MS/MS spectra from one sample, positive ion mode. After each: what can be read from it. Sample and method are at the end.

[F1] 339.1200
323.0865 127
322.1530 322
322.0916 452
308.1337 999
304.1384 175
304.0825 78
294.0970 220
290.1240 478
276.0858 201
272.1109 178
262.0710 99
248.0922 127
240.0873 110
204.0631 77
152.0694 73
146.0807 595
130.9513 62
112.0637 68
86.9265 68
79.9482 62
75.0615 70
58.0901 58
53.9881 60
Losses from the precursor: NH3 to 322.0916, CH3NO to 294.0970. By mass alone: 146.0807 C6H12NO3+. Eluted at 0.9 min.

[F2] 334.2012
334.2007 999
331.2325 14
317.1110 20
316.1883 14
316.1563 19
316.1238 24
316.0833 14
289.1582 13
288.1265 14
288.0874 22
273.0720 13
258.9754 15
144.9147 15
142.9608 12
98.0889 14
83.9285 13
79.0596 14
Ion formula probably C19H28NO4+. This scan alone may not settle the call. Eluted at 0.8 min.

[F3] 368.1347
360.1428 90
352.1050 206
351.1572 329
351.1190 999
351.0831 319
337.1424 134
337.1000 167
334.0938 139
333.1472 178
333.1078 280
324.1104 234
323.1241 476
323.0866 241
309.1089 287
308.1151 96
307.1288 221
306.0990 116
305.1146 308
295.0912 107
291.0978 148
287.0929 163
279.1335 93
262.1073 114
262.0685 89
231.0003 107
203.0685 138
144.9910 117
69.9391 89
Reads as metal adduct ion. Eluted at 1.0 min.

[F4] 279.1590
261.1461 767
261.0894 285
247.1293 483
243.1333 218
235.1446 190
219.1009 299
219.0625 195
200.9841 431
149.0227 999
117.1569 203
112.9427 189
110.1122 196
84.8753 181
The ion is C16H23O4+. Eluted at 0.8 min.

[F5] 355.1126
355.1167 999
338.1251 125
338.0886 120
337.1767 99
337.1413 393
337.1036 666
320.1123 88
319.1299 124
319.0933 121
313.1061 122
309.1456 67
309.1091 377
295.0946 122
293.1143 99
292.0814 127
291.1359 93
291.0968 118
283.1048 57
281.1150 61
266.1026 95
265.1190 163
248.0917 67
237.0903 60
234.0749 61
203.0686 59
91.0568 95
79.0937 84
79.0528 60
The ion is C15H19N2O8+. This scan alone may not settle the call. Eluted at 1.0 min.

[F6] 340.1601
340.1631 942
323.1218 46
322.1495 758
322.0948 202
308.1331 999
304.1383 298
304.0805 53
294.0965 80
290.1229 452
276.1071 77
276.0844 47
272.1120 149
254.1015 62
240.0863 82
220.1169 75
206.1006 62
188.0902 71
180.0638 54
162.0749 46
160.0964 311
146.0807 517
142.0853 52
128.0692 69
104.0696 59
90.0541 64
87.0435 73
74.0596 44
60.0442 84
Candidate ion formulas, none certain: C13H26NO9+ (score 0.84, explains 88%). Assuming C13H26NO9+: main product ions: 322.1495 C13H24NO8+, 308.1331 C12H22NO8+, 304.1383 C13H22NO7+, 290.1229 C12H20NO7+, 276.1071 C11H18NO7+, 272.1120 C12H18NO6+, 254.1015 C12H16NO5+, 240.0863 C11H14NO5+, 220.1169 C9H18NO5+, 206.1006 C8H16NO5+, 188.0902 C8H14NO4+, 180.0638 C9H10NO3+, 162.0749 C6H12NO4+, 160.0964 C7H14NO3+, 146.0807 C6H12NO3+, 142.0853 C7H12NO2+, 128.0692 C6H10NO2+, 104.0696 C4H10NO2+, 90.0541 C3H8NO2+, 87.0435 C4H7O2+, 74.0596 C3H8NO+, 60.0442 C2H6NO+. Losses from the precursor: H2O to 322.1495, CH4O to 308.1331, 2 H2O to 304.1383, C6H12O6 to 160.0964. Eluted at 0.9 min.

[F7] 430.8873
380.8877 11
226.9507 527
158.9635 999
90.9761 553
Reads as salt cluster ion (C3H6O11S2F3Na4+). Eluted at 0.6 min.

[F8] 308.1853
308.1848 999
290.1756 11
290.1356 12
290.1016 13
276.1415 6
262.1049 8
Ion formula probably C17H26NO4+. This scan alone may not settle the call. Eluted at 0.7 min.

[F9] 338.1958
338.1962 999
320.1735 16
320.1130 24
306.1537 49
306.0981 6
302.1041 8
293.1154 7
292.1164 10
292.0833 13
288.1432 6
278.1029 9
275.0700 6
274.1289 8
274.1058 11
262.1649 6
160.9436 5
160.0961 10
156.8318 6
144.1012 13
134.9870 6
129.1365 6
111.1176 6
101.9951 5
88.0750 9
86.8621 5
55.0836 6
Ion formula probably C18H28NO5+. This ion alone may not settle the call. Eluted at 0.7 min.

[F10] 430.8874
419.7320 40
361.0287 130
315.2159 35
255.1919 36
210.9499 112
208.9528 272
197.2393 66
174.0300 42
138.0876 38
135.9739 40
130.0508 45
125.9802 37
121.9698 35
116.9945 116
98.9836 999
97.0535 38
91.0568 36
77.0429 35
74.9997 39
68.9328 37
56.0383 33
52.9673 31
Reads as inorganic or metal-containing ion. Eluted at 0.1 min.

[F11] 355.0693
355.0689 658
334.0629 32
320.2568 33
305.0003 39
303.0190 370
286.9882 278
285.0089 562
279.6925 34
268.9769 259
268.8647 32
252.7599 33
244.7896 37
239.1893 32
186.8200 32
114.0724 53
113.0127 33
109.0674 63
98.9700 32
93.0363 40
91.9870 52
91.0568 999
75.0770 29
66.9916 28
Reads as siloxane background ion. This scan alone may not settle the call. Eluted at 0.5 min.

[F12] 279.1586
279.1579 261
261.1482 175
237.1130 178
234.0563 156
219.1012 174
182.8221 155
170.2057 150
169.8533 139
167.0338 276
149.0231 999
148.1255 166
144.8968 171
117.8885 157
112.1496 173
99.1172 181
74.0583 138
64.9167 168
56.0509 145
C16H23O4+; most likely C16H22O4 as [M+H]+. No structure assigned. Eluted at 0.5 min.

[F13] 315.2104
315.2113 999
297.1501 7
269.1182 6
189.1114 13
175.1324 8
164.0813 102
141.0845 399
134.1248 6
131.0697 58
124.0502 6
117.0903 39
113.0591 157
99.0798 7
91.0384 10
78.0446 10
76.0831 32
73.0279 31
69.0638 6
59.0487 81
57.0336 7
By mass alone: 117.0903 C6H13O2+, 113.0591 C6H9O2+, 73.0279 C3H5O2+, 59.0487 C3H7O+. Eluted at 0.7 min.

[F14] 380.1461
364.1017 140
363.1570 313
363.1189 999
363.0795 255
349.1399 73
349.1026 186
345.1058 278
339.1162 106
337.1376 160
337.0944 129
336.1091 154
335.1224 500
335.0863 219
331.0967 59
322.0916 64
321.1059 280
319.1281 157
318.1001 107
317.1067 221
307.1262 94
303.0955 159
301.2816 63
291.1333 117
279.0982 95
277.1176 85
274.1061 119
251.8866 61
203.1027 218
Losses from the precursor: NH3 to 363.1189, CH5N to 349.1026. Eluted at 0.9 min.

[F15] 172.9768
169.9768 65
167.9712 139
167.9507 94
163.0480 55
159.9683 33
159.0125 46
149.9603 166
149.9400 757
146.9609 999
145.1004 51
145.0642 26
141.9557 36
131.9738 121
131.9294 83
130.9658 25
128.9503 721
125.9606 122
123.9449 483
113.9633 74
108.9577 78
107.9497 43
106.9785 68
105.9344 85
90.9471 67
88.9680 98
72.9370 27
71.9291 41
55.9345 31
Reads as inorganic or metal-containing ion. Eluted at 0.8 min.

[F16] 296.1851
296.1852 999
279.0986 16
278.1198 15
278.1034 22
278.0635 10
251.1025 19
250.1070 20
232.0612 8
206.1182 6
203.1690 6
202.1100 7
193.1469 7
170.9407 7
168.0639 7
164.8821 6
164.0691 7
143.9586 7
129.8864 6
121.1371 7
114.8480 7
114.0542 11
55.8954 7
C16H26NO4+; most likely C16H25NO4 as [M+H]+. No structure assigned. Eluted at 0.9 min.

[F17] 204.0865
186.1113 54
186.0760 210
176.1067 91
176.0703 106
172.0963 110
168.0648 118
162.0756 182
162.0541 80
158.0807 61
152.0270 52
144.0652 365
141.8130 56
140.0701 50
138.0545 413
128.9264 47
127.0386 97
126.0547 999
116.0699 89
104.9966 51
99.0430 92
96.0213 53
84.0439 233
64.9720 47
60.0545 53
Losses from the precursor: H2O to 186.0760, 2 H2O to 168.0648, C2H2O to 162.0756, C2H4O2 to 144.0652. By mass alone: 172.0963 C8H14NO3+, 162.0756 C6H12NO4+, 158.0807 C7H12NO3+, 144.0652 C6H10NO3+, 140.0701 C7H10NO2+, 138.0545 C7H8NO2+, 127.0386 C6H7O3+, 126.0547 C6H8NO2+, 116.0699 C5H10NO2+, 84.0439 C4H6NO+. Often a marker: 84.0439 (glutamate or glutamine fragment); isomers are possible. Eluted at 0.9 min.

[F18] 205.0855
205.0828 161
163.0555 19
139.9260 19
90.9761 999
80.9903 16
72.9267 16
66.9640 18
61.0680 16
The ion is C12H13O3+. This scan alone may not settle the call. Some main peaks are unassigned, so the spectrum may be mixed. Eluted at 0.6 min.

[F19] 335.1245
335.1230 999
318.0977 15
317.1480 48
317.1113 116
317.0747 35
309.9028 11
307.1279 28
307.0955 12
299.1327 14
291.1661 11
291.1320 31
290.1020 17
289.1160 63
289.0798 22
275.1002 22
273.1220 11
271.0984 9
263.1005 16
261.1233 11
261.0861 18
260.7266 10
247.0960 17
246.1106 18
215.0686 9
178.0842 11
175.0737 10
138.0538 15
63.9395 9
Losses from the precursor: NH3 to 318.0977, CO to 307.1279, CH3NO to 290.1020. Eluted at 1.0 min.

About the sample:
Source given for the study: environmental samples
Mass spectrometer: Q Exactive
Setting: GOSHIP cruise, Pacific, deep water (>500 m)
Material: deep seawater dissolved organic matter
Title: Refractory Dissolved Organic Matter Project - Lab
